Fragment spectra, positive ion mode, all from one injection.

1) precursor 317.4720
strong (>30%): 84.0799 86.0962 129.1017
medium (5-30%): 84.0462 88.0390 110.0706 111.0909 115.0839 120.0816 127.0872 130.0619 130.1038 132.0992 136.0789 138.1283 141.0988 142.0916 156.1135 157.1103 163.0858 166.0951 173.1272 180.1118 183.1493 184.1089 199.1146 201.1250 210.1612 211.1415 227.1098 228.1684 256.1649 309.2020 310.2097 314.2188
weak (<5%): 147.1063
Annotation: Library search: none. Formula: undetermined. Fragments with one fitting formula: 111.0909 C6H11N2+, 88.0390 C3H6NO2+, 86.0962 C5H12N+, 84.0799 C5H10N+. Often a marker: 86.0962 (leucine or isoleucine immonium), 84.0799 (lysine or pipecolate immonium); isomers are possible. RT 2.3 min.

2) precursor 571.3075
strong (>30%): 230.1136 [C9H16N3O4+]
medium (5-30%): 84.0797 [C5H10N+] 86.0588 [C4H8NO+] 86.0957 [C5H12N+] 101.0716 [C4H9N2O+] 110.0707 [C5H8N3+] 115.0840 120.0813 125.0693 127.0864 [C6H11N2O+] 129.0633 129.1012 [C6H13N2O+] 143.0798 143.1159 155.0812 [C7H11N2O2+] 166.0978 [C8H12N3O+] 171.0769 [C7H11N2O3+] 183.1174 [C14H15+] 197.1021 198.1229 [C9H16N3O2+] 213.0868 215.1392 [C10H19N2O3+] 226.1135 [C5H16N5O5+] 231.1158 243.1345 245.1299 [C19H17+] 329.1847 [C19H25N2O3+] 331.1629 342.2015 [C16H28N3O5+] 428.2057 568.7775 569.3103 571.2997
weak (<5%): 214.1204 266.1235 530.2499
Annotation: Best ion formula, uncertain: C25H43N6O9+. Confidence 0.57. RT 2.2 min.
Candidates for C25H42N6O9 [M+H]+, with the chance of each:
  29% CCC(C)C(NC(=O)C(N)CCC(=O)O)C(=O)NC(C(=O)N1CCCC1C(=O)NC(CC(N)=O)C(=O)O)C(C)C
  71% not listed

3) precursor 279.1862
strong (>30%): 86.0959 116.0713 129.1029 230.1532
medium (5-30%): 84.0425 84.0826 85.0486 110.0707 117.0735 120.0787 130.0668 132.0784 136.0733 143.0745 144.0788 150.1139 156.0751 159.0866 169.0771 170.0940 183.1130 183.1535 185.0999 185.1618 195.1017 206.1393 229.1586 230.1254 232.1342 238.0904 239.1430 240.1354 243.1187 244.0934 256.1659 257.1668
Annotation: Best ion formula, uncertain: C19H23N2+. A better scan would help confirm this. Much of the strong signal is not assigned to this ion. RT 2.2 min.

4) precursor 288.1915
strong (>30%): 86.0961 [C5H12N+] 175.1064 [C7H15N2O3+]
medium (5-30%): 84.0444 [C4H6NO+] 84.0823 87.0988 110.0714 [C5H8N3+] 114.0639 120.0802 129.1027 [C6H13N2O+] 130.0732 136.0740 145.0545 152.0448 [C6H6N3O2+] 171.1137 214.1263 229.1537 [C11H21N2O3+] 246.1275 269.0959 279.1405
weak (<5%): 75.0661 118.0897 130.0508 131.0640 143.1164 [C7H15N2O+] 148.0383 [C8H6NO2+] 158.0930 180.0622 182.0811 195.1003 195.1246 233.1494 242.1836 243.1779 245.1250 260.0851 269.1252
Annotation: Likely formula C13H25N3O4 ([M+H]+, ion C13H26N3O4+). Confidence 0.77. RT 2.2 min.
Candidates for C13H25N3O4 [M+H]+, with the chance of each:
  15% Ile-Gly-Val, CCC(C)C(N)C(=O)NCC(=O)NC(C(=O)O)C(C)C
  10% Leu-Gly-Val, CC(C)CC(N)C(=O)NCC(=O)NC(C(=O)O)C(C)C
  8% Gly-Ile-Val, CCC(C)C(NC(=O)CN)C(=O)NC(C(=O)O)C(C)C
  4% Ile-Val-Gly, CCC(C)C(N)C(=O)NC(C(=O)NCC(=O)O)C(C)C
  4% Gly-Leu-Val, CC(C)CC(NC(=O)CN)C(=O)NC(C(=O)O)C(C)C
  59% not listed

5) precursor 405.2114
strong (>30%): 84.0795 [C5H10N+] 120.0799 129.1021 [C6H13N2O+] 240.1333 [C11H18N3O3+] 405.2119 [C20H29N4O5+ (precursor)]
medium (5-30%): 82.0637 [C5H8N+] 86.0966 [C5H12N+] 110.0713 [C5H8N3+] 114.0697 115.0839 129.0528 136.0726 139.0838 141.1056 148.0618 149.0994 155.0851 [C12H11+] 166.0945 171.0784 [C10H9N3+•] 177.1000 184.1106 [C13H14N+] 193.0929 [C5H13N4O4+] 197.0912 [C9H13N2O3+] 217.1226 [C14H17O2+] 225.1644 [C17H21+] 241.1272 [C10H17N4O3+] 248.1511 258.1401 266.1238 269.1571 328.1524 [C19H22NO4+] 328.6710 338.2199 342.6585 344.8912 402.6893
Annotation: Best ion formula, uncertain: C20H29N4O5+. A better scan would help confirm this. Confidence 0.79. RT 2.1 min.

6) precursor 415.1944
strong (>30%): 84.0803 [C5H10N+] 136.0734 227.1128 [C9H15N4O3+] 247.1107 [C18H15O+] 338.8458
medium (5-30%): 76.0382 [C2H6NO2+] 83.0601 [C4H7N2+] 84.0432 [C4H6NO+] 86.0947 102.0494 110.0705 [C5H8N3+] 116.0687 120.0796 137.0772 143.0809 [C6H11N2O2+] 155.0817 [C7H11N2O2+] 157.0908 166.0958 [C8H12N3O+] 181.0995 [C14H13+] 184.1087 185.0942 212.1023 [C9H14N3O3+] 221.1046 [C12H15NO3+•] 229.0994 [C18H13+] 239.1014 [C11H15N2O4+] 244.1448 [C14H18N3O+] 244.1642 [C11H22N3O3+] 249.0983 [C11H13N4O3+] 253.1331 [C16H17N2O+] 266.1108 [C12H16N3O4+] 273.1446 [C12H21N2O5+] 312.1543 [C14H22N3O5+] 321.1492 334.1799 [C20H22N4O+•] 339.1779 407.2076
Annotation: Best ion formula, uncertain: C21H27N4O5+. A better scan would help confirm this. Confidence 0.58. RT 2.2 min.

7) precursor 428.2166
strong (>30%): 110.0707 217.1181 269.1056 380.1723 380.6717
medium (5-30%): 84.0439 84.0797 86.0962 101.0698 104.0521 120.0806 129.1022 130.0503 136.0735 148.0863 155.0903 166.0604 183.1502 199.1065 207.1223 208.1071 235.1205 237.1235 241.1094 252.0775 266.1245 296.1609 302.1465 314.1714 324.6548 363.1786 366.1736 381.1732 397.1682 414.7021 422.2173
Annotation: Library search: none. Candidate ion formulas, none certain: C23H30N3O5+ (score 0.08, explains 69%). Fragments with one fitting formula: 101.0698 C4H9N2O+, 86.0962 C5H12N+, 84.0797 C5H10N+, 84.0439 C4H6NO+. Often a marker: 86.0962 (leucine or isoleucine immonium), 84.0439 (glutamate or glutamine fragment); isomers are possible. RT 2.3 min.

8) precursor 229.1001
strong (>30%): 181.0968 [C9H13N2O2+]
medium (5-30%): 125.0712 [C6H9N2O+] 182.1011 229.0996 [C10H17N2O2S+ (precursor)]
weak (<5%): 120.0759 153.1017
Annotation: Tentatively cyclo(methionylpropyl), CSCCC1NC(=O)C2CCCN2C1=O or a related isomer (C10H16N2O2S, [M+H]+). Confidence 0.59. RT 2.2 min.
Candidates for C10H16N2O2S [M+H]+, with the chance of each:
  59% cyclo(methionylpropyl), CSCCC1NC(=O)C2CCCN2C1=O
  41% not listed

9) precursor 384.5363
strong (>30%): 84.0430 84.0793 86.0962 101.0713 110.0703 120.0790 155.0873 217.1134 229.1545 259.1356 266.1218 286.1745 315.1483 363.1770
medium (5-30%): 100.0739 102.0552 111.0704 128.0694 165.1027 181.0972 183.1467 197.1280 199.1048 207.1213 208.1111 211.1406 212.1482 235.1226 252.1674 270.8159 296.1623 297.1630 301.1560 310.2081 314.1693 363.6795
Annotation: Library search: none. Formula: undetermined. Fragments with one fitting formula: 102.0552 C4H8NO2+, 101.0713 C4H9N2O+, 86.0962 C5H12N+, 84.0793 C5H10N+. Often a marker: 86.0962 (leucine or isoleucine immonium), 84.0793 (lysine or pipecolate immonium); isomers are possible. RT 2.2 min.

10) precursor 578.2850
strong (>30%): 120.0477 [C4H10NOS+] 148.0417 [C5H10NO2S+] 229.1549 [C11H21N2O3+] 314.1702 [C14H24N3O5+] 332.1265 [C13H22N3O5S+] 350.1372 [C13H24N3O6S+] 376.1890 [C16H30N3O5S+] 578.2847 [C24H44N5O9S+ (precursor)]
medium (5-30%): 110.0704 [C5H8N3+] 130.0862 [C6H12NO2+] 155.0848 [C12H11+] 175.1079 [C7H15N2O3+] 181.0994 185.0925 [C8H13N2O3+] 203.1011 [C8H15N2O4+] 217.1186 [C9H17N2O4+] 230.1595 235.1163 [C10H19O6+] 245.1276 [C14H17N2O2+] 266.1231 268.1299 312.1920 315.1712 331.1603 [C13H23N4O6+] 351.1387 352.1348 [C12H22N3O9+] 358.1780 [C16H28N3O4S+] 377.1918 419.7208 420.2224 [C19H34NO9+] 428.2148 514.2858 515.2897 560.2679 575.2815 576.2961
Annotation: Likely formula C24H43N5O9S ([M+H]+, ion C24H44N5O9S+). Confidence 0.84. RT 2.2 min.
Candidates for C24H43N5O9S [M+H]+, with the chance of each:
  7% CC(C)CC(NC(=O)C1CCCN1C(=O)C(CCS(C)=O)NC(=O)C(NC(=O)C(N)C(C)O)C(C)O)C(=O)O (in silico)
  3% CCC(C)C(NC(=O)C1CCCN1C(=O)C(CCS(C)=O)NC(=O)C(NC(=O)C(N)C(C)O)C(C)O)C(=O)O (in silico)
  90% not listed

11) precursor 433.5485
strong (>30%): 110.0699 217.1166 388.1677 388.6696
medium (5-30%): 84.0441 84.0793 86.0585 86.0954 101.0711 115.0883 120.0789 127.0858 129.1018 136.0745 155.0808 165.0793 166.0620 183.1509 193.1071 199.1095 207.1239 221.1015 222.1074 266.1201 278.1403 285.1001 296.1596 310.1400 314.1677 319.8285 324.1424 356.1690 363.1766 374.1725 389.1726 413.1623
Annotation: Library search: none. Formula: undetermined. Fragments with one fitting formula: 101.0711 C4H9N2O+, 86.0954 C5H12N+, 86.0585 C4H8NO+, 84.0793 C5H10N+, 84.0441 C4H6NO+. Often a marker: 86.0954 (leucine or isoleucine immonium); isomers are possible. RT 2.2 min.

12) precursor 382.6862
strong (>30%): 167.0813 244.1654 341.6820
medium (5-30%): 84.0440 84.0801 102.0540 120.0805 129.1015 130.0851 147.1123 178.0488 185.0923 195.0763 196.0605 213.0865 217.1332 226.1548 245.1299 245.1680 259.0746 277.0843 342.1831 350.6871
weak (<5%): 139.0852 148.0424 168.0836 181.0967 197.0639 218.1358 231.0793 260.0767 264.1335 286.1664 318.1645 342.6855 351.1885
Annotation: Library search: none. Formula: undetermined. Fragments with one fitting formula: 102.0540 C4H8NO2+, 84.0801 C5H10N+, 84.0440 C4H6NO+. RT 2.2 min.

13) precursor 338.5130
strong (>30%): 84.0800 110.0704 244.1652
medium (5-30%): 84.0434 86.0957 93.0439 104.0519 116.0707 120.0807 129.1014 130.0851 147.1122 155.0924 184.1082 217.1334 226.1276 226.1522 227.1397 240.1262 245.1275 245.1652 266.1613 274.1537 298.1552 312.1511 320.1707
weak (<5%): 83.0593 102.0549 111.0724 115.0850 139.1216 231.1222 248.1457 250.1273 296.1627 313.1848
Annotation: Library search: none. Formula: undetermined. Fragments with one fitting formula: 116.0707 C5H10NO2+, 86.0957 C5H12N+, 84.0800 C5H10N+. Often a marker: 84.0800 (lysine or pipecolate immonium); isomers are possible. RT 2.2 min.

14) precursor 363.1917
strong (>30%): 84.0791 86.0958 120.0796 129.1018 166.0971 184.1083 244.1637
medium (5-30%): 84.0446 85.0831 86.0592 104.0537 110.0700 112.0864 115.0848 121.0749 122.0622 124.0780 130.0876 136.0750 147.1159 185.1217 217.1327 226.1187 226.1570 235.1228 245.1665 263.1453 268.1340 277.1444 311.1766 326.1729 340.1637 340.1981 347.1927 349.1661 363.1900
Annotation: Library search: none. Formula: undetermined. Neutral losses: C6H10O4 to 217.1327. Fragments with one fitting formula: 86.0958 C5H12N+, 86.0592 C4H8NO+, 84.0446 C4H6NO+. Often a marker: 86.0958 (leucine or isoleucine immonium), 84.0446 (glutamate or glutamine fragment); isomers are possible. RT 2.2 min.

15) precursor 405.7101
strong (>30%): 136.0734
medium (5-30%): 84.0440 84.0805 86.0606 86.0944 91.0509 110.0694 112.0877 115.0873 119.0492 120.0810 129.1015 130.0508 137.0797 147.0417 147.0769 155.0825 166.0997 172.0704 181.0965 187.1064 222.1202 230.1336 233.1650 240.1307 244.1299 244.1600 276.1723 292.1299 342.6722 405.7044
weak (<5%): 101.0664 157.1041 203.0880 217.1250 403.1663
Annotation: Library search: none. Formula: undetermined. Fragments with one fitting formula: 172.0704 C6H10N3O3+, 115.0873 C5H11N2O+, 86.0606 C4H8NO+, 84.0805 C5H10N+, 84.0440 C4H6NO+. Often a marker: 84.0805 (lysine or pipecolate immonium), 84.0440 (glutamate or glutamine fragment); isomers are possible. RT 2.3 min.

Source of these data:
Organism listed for the study: Homo sapiens
MS platform: maXis
Extract: SPE, 100% methanol elution
Medium: reinforced clostridial medium
Method: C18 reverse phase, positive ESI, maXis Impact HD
Strain: Escherichia coli MS 115-1
Setting: aerobic
Material: culture supernatant
Project: HMP cultures full set
